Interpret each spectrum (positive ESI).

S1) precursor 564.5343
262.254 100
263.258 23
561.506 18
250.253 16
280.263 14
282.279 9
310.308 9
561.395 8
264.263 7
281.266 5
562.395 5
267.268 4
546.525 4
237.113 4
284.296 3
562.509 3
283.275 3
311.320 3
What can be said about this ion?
A weak lead: Cer 36:2;O2, C36H69NO3, [M+H]+. This scan alone may not settle the call. Eluted at 646 s.
Annotated peaks: m/z 250.253 C17H32N+; m/z 262.254 C18H32N+; m/z 267.268 C18H35O+; m/z 280.263 C18H34NO+; m/z 282.279 C18H36NO+

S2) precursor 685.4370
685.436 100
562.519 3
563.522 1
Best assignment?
Composition C42H63NaO4P+; not identified further. This ion alone may not settle the call. Eluted at 658 s.

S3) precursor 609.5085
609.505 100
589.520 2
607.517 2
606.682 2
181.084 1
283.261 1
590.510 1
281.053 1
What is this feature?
Reads as inorganic or metal-containing ion. This scan alone may not settle the call. Eluted at 667 s.

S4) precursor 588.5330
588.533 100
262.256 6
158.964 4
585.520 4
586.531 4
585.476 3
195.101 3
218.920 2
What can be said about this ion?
Best ion formula, uncertain: C38H70NO3+. This scan alone may not settle the call. Eluted at 685 s.

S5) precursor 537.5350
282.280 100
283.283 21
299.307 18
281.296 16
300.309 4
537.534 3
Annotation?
Tentatively N-[2-(hexadecanoylamino)ethyl]hexadecanamide, CCCCCCCCCCCCCCCC(=O)NCCNC(=O)CCCCCCCCCCCCCCC or a related isomer (C34H68N2O2, [M+H]+). Class: Fatty Acyls. Eluted at 686 s.
Chance of each structure for C34H68N2O2 [M+H]+: N-[2-(hexadecanoylamino)ethyl]hexadecanamide, CCCCCCCCCCCCCCCC(=O)NCCNC(=O)CCCCCCCCCCCCCCC 68%; other 32%
Annotated peaks: m/z 281.296 C18H37N2+; m/z 282.280 C18H36NO+; m/z 299.307 C18H39N2O+; m/z 537.534 C34H69N2O2+ (precursor)

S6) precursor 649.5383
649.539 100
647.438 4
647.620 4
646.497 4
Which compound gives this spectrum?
Best ion formula, uncertain: C40H73O6+. This ion alone may not settle the call. Eluted at 690 s.

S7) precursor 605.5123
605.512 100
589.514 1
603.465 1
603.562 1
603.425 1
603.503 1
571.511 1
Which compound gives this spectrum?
Reads as inorganic or metal-containing ion. This scan alone may not settle the call. Eluted at 697 s.

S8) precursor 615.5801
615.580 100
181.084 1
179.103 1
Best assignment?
Composition C38H76N2NaO2+; not identified further. This ion alone may not settle the call. Eluted at 709 s.

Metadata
Sample origin: Homo sapiens
Mass spectrometer: maXis
Study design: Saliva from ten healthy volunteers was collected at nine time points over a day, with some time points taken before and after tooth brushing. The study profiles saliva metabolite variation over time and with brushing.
Time: time point 9
Extract: methanol
Method: Vials
Treatment: after tooth brushing
Material: saliva
Data set: SEED - Saliva Metabolomics
